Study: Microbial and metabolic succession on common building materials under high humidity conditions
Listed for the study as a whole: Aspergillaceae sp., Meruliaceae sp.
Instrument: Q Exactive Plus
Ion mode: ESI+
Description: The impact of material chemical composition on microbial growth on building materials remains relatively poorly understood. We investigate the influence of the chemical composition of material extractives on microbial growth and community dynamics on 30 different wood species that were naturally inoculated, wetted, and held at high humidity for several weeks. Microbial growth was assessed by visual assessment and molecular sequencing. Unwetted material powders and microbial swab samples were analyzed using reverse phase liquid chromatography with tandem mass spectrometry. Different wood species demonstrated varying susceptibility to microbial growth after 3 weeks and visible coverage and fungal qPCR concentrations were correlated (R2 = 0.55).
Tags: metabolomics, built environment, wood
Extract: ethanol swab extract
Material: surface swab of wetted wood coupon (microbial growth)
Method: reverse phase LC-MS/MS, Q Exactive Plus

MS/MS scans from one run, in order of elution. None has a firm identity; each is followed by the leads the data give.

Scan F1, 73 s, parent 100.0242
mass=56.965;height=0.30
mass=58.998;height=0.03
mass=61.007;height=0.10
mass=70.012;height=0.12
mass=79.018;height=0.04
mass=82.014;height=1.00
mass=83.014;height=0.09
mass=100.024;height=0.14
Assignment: Mass differences fit H2O to 82.014, CH2O to 70.012.

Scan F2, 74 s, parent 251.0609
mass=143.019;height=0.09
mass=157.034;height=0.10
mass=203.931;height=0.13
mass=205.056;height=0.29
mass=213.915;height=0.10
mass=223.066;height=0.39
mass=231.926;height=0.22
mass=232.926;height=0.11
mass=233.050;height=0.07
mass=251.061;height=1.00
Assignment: Mass differences fit H2O to 233.050, CO to 223.066, CH2O2 to 205.056.

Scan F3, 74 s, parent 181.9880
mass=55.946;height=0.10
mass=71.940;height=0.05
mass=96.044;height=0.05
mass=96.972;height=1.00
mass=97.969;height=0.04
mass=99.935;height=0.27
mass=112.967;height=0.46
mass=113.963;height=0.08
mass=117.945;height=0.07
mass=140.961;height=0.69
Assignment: Reads as inorganic or metal-containing ion. Estimated probability 0.80.

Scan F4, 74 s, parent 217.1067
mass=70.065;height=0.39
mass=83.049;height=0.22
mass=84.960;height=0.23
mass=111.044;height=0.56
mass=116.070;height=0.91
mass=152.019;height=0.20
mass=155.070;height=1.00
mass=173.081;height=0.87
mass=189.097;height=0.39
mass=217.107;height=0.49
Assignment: Best ion formula, uncertain: C9H14N4NaO+.

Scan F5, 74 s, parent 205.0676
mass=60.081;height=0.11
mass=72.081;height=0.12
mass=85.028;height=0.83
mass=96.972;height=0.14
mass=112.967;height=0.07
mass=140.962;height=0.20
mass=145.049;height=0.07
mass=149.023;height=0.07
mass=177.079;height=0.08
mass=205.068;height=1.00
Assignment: [M+Na]+ of C6H14O6; probably Mannitol, OCC(O)C(O)C(O)C(O)CO or a near isomer. A better scan would help confirm this. Estimated probability 0.71.
Fragment ions: 205.068: C6H14NaO6+ (precursor); 145.049: C6H9O4+ loss of H5NaO2; 85.028: C4H5O2+
Possible structures for C6H14O6 [M+Na]+ (probability): Mannitol, OCC(O)C(O)C(O)C(O)CO 0.35; 2-(hydroxymethyl)pentane-1,2,3,4,5-pentol, OCC(O)C(O)C(O)(CO)CO 0.03; other 0.62

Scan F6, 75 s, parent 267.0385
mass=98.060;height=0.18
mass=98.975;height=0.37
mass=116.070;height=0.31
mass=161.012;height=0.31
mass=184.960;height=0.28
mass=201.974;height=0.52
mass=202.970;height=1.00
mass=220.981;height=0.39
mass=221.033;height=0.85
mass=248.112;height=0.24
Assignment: Probably not a sample metabolite as such: calcium adduct ion, CaC7H15O8+. A better scan would help confirm this. Estimated probability 0.73.

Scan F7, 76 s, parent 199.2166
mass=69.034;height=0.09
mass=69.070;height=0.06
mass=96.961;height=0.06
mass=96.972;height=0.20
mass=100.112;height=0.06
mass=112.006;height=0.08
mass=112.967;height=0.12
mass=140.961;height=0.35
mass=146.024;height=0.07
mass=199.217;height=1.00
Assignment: Best ion formula, uncertain: C12H27N2+. Another ion of the same compound would help confirm this.

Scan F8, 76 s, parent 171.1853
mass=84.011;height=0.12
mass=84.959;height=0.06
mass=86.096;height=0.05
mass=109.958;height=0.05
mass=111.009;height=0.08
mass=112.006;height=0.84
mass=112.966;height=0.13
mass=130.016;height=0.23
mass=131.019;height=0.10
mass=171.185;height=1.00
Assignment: Low-mass fragments fit 86.096 C5H12N+.

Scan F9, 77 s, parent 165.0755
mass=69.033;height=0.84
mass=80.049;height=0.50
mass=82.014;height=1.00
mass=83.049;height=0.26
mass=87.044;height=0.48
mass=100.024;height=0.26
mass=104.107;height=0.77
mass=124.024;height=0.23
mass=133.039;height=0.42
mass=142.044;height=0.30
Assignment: Ion C6H13O5+, likely [M+H]+ of C6H12O5; structure open. Some main peaks are unassigned, so the spectrum may be mixed.

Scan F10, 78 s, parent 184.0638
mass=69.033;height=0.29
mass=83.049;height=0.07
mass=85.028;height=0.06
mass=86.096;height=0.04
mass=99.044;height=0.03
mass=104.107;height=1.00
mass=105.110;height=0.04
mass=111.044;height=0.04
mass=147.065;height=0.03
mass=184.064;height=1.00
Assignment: Best ion formula, uncertain: C5H14NO4S+. Class: Organic sulfuric acids and derivatives. Estimated probability 0.83.
Fragment ions: 184.064: C5H14NO4S+ (precursor); 104.107: C5H14NO+ loss of SO3; 86.096: C5H12N+ loss of H2O4S; 85.028: C4H5O2+ loss of CH9NO2S; 83.049: C5H7O+; 69.033: C4H5O+

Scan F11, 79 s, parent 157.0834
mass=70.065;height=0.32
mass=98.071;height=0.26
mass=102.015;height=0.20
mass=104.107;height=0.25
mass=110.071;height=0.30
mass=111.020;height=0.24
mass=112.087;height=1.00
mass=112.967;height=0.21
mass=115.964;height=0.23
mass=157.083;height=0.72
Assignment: Low-mass fragments fit 112.087 C5H10N3+, 110.071 C5H8N3+, 98.071 C4H8N3+. Commonly read as 110.071 (histidine immonium), though other structures fit.

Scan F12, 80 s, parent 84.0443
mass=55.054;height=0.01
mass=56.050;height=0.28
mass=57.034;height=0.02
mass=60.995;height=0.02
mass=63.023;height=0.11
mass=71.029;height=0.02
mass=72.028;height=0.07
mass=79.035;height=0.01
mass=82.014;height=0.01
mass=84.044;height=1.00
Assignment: Ion C4H6NO+, likely [M+H]+ of C4H5NO; structure open. Estimated probability 0.84.
Fragment ions: 84.044: C4H6NO+ (precursor); 57.034: C3H5O+ loss of HCN; 56.050: C3H6N+ loss of CO

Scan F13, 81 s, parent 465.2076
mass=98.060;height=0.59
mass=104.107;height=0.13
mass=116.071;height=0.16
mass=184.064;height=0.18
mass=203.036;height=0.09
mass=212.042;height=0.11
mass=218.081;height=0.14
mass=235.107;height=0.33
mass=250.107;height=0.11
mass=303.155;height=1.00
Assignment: [M+H]+ of C19H32N2O11; a weak lead is COC1=C(NC(CCC(N)=O)COC2OC(CO)C(O)C(O)C2O)CC(O)(CO)CC1=O or something close to it. Estimated probability 0.51.
Fragment ions: 303.155: C13H23N2O6+; 250.107: C13H16NO4+; 235.107: C12H15N2O3+; 218.081: C12H12NO3+; 212.042: C8H8N2O5+•; 184.064: C11H8N2O+•; 116.071: C5H10NO2+; 104.107: C5H14NO+; 98.060: C5H8NO+
Possible structures for C19H32N2O11 [M+H]+ (probability): COC1=C(NC(CCC(N)=O)COC2OC(CO)C(O)C(O)C2O)CC(O)(CO)CC1=O 0.26; COC1=C(NC(CCC(N)=O)COC2C(CO)OC(O)C(O)C2O)CC(O)(CO)CC1=O 0.13; other 0.61

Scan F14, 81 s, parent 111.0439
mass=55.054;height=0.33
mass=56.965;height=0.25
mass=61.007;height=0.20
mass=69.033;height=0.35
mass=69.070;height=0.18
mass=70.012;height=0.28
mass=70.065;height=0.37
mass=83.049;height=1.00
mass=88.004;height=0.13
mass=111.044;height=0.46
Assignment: Mass differences fit CO to 83.049, C2H2O to 69.033. Low-mass fragments fit 83.049 C5H7O+, 69.033 C4H5O+, 55.054 C4H7+.

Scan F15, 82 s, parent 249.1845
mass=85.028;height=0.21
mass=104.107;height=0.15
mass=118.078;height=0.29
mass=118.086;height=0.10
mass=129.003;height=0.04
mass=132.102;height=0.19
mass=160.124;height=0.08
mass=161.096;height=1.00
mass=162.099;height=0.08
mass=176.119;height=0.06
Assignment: Ion C16H25O2+, likely [M+H]+ of C16H24O2; structure open. Estimated probability 0.83.
Fragment ions: 161.096: C11H13O+ loss of C5H12O; 118.078: C9H10+•; 85.028: C4H5O2+

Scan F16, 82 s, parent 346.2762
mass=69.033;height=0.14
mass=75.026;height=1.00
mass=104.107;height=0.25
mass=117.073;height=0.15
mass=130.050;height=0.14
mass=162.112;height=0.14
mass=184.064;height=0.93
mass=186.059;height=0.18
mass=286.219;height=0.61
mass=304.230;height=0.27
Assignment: Mass differences fit C3H6 to 304.230. Low-mass fragments fit 130.050 C5H8NO3+, 104.107 C5H14NO+, 69.033 C4H5O+. Commonly read as 104.107 (choline), though other structures fit.

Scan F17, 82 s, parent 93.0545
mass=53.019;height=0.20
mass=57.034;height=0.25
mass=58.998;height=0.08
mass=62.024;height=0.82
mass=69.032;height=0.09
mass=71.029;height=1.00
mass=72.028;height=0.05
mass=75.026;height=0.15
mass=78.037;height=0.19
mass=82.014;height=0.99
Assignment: Ion formula C3H9O3+; adduct and structure open. Some main peaks are unassigned, so the spectrum may be mixed.

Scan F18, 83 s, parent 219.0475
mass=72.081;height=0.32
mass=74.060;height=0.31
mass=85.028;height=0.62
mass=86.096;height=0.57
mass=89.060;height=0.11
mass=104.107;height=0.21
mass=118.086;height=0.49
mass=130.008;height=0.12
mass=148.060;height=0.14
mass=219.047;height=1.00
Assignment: Low-mass fragments fit 89.060 C4H9O2+. Commonly read as 89.060 (polyethylene glycol unit), though other structures fit.

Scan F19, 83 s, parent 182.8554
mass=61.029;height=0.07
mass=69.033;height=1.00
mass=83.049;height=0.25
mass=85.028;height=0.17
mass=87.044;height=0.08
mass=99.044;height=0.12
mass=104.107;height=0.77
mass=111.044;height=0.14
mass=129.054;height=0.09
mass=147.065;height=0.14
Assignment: Unassigned.

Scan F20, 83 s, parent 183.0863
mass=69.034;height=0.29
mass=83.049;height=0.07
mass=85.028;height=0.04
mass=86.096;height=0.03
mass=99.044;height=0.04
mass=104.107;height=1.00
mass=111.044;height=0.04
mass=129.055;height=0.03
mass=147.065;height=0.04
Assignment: [M+H]+ of C6H14O6; probably Mannitol, OCC(O)C(O)C(O)C(O)CO or a near isomer. Some main peaks are unassigned, so the spectrum may be mixed.

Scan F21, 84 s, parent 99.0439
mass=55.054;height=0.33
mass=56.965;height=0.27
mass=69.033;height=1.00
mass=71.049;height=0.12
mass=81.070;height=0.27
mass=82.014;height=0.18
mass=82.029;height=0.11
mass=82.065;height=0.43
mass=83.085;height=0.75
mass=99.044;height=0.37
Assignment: Ion formula C5H7O2+; adduct and structure open. Possibly formed in the source.

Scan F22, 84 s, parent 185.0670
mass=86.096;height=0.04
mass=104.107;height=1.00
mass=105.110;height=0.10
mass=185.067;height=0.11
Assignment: Likely choline sulfate, C[N+](C)(C)CCOS(=O)(=O)[O-] (C5H13NO4S, [M+H]+). Class: Organic sulfuric acids and derivatives. The selected precursor is its M+1 isotope peak. Estimated probability 0.78.

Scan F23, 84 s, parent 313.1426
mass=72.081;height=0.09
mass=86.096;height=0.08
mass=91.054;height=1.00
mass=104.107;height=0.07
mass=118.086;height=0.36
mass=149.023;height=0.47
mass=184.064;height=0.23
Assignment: [M+H]+ of C19H20O4; probably Benzyl butyl phthalate, CCCCOC(=O)c1ccccc1C(=O)OCc1ccccc1 or a near isomer. Class: Benzene and substituted derivatives. Estimated probability 0.84.
Fragment ions: 149.023: C8H5O3+; 91.054: C7H7+
Possible structures for C19H20O4 [M+H]+ (probability): Benzyl butyl phthalate, CCCCOC(=O)c1ccccc1C(=O)OCc1ccccc1 0.84; other 0.16

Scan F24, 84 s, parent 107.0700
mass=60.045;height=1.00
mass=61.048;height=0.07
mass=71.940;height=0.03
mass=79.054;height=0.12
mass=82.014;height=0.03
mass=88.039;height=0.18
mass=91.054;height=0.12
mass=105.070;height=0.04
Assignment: Ion C4H11O3+, likely [M+H]+ of C4H10O3; structure open. Some main peaks are unassigned, so the spectrum may be mixed.

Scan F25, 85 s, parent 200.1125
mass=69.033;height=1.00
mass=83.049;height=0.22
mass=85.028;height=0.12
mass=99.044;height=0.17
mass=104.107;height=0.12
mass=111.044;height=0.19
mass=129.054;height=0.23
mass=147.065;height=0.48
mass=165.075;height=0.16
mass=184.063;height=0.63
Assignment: [M+NH4]+ of C6H14O6; a weak lead is Mannitol, OCC(O)C(O)C(O)C(O)CO or something close to it. Class: Organooxygen compounds. Estimated probability 0.65.
Fragment ions: 165.075: C6H13O5+ loss of H2O + NH3; 147.065: C6H11O4+ loss of 2 H2O + NH3; 129.054: C6H9O3+ loss of H9NO3; 111.044: C6H7O2+ loss of H11NO4; 99.044: C5H7O2+; 85.028: C4H5O2+; 83.049: C5H7O+; 69.033: C4H5O+
Possible structures for C6H14O6 [M+NH4]+ (probability): Mannitol, OCC(O)C(O)C(O)C(O)CO 0.65; hexane-1,1,2,3,4,6-hexol, OCCC(O)C(O)C(O)C(O)O 0.07; 3-[(1S)-1,2-dihydroxyethoxy]butane-1,2,4-triol, OCC(O)OC(CO)C(O)CO 0.04; hexane-1,1,2,4,5,6-hexol, OCC(O)C(O)CC(O)C(O)O 0.03; OCC(O)C(O)C(O)CC(O)O (in silico) 0.03; other 0.18

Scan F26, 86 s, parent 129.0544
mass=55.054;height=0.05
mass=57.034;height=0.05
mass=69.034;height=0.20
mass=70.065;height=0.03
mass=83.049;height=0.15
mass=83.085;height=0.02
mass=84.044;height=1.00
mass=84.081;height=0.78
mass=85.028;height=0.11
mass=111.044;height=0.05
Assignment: Mass differences fit CH2O2 to 83.049, C2H4O2 to 69.034. Low-mass fragments fit 111.044 C6H7O2+, 85.028 C4H5O2+, 84.044 C4H6NO+, 83.049 C5H7O+, 69.034 C4H5O+, 57.034 C3H5O+, 55.054 C4H7+. Commonly read as 84.044 (glutamate or glutamine fragment), though other structures fit.

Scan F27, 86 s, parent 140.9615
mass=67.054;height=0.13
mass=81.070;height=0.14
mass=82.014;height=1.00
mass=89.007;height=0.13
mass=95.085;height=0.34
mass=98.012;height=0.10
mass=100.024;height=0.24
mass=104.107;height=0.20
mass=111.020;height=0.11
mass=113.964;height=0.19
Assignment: No confident match or formula.

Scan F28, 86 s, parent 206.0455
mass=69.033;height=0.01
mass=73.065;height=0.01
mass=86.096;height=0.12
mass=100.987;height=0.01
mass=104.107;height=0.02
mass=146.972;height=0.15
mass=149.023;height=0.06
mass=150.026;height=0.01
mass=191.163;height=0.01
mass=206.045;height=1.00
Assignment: Likely choline sulfate, C[N+](C)(C)CCOS(=O)(=O)[O-] (C5H13NO4S, [M+Na]+). Class: Organic sulfuric acids and derivatives. Estimated probability 0.74.
Fragment ions: 206.045: C5H13NNaO4S+ (precursor); 146.972: C2H4NaO4S+ loss of C3H9N; 86.096: C5H12N+; 73.065: C4H9O+; 69.033: C4H5O+
Possible structures for C5H13NO4S [M+Na]+ (probability): choline sulfate, C[N+](C)(C)CCOS(=O)(=O)[O-] 0.74; other 0.26

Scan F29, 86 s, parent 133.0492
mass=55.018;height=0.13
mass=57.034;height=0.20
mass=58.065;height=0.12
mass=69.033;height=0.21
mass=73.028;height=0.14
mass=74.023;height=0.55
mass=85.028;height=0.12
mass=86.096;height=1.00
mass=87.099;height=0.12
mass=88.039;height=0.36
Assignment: Mass differences fit C2H4O2 to 73.028, CH2O2 + H2O to 69.033. Low-mass fragments fit 88.039 C3H6NO2+, 85.028 C4H5O2+, 74.023 C2H4NO2+, 73.028 C3H5O2+, 69.033 C4H5O+, 57.034 C3H5O+, 55.018 C3H3O+.

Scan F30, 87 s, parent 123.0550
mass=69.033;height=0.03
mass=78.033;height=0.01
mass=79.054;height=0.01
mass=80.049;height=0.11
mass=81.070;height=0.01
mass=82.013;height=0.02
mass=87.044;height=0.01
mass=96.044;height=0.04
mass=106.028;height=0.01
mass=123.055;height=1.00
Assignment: Tentatively Nicotinamide, NC(=O)c1cccnc1 (C6H6N2O, [M+H]+). Estimated probability 0.55.
Fragment ions: 123.055: C6H7N2O+ (precursor); 106.028: C6H4NO+ loss of NH3; 96.044: C5H6NO+ loss of HCN; 80.049: C5H6N+ loss of HNCO; 78.033: C5H4N+ loss of CH3NO; 69.033: C4H5O+ loss of C2H2N2
Possible structures (probability): Nicotinamide, NC(=O)c1cccnc1 as [M+H]+ 0.55; Isonicotinamide, NC(=O)c1ccncc1 as [M+H]+ 0.10; pyridin-1-ium-1-carboxamide, NC(=O)[n+]1ccccc1 as [M]+ 0.03; other 0.32

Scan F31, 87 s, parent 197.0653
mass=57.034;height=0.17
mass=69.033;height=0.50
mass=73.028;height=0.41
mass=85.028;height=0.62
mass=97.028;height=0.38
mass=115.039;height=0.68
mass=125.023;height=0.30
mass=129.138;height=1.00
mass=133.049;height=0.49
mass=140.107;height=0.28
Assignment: [M+H]+ of C6H12O7; probably Gluconic acid, O=C(O)C(O)C(O)C(O)C(O)CO or a near isomer. Class: Organooxygen compounds. Estimated probability 0.80.
Fragment ions: 133.049: C5H9O4+ loss of CH2O2 + H2O; 125.023: C6H5O3+ loss of H8O4; 115.039: C5H7O3+ loss of CH6O4; 97.028: C5H5O2+; 85.028: C4H5O2+; 73.028: C3H5O2+; 69.033: C4H5O+; 57.034: C3H5O+
Possible structures for C6H12O7 [M+H]+ (probability): Gluconic acid, O=C(O)C(O)C(O)C(O)C(O)CO 0.80; other 0.20

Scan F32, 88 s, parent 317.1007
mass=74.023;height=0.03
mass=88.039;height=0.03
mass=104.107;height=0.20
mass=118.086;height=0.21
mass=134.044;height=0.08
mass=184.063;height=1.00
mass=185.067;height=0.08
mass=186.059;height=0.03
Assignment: Candidate ion formulas, none certain: C11H18N4O5P+ (92% of fragment height). Low-mass fragments fit 118.086 C5H12NO2+, 104.107 C5H14NO+. Commonly read as 104.107 (choline), though other structures fit.

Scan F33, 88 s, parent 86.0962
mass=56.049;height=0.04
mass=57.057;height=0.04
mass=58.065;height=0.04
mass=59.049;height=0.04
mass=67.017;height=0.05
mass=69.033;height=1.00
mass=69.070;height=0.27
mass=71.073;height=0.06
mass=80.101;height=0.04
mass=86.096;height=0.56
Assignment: Ion formula C5H12N+; adduct and structure open.

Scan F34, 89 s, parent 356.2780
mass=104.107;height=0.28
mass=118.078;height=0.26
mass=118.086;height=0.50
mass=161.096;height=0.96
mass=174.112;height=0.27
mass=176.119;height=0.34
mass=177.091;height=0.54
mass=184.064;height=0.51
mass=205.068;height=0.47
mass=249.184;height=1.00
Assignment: Best ion formula, uncertain: C20H38NO4+. A better scan would help confirm this. Estimated probability 0.69.
Fragment ions: 177.091: C11H13O2+; 176.119: C12H16O+•; 174.112: C8H16NO3+; 161.096: C11H13O+; 118.078: C9H10+•
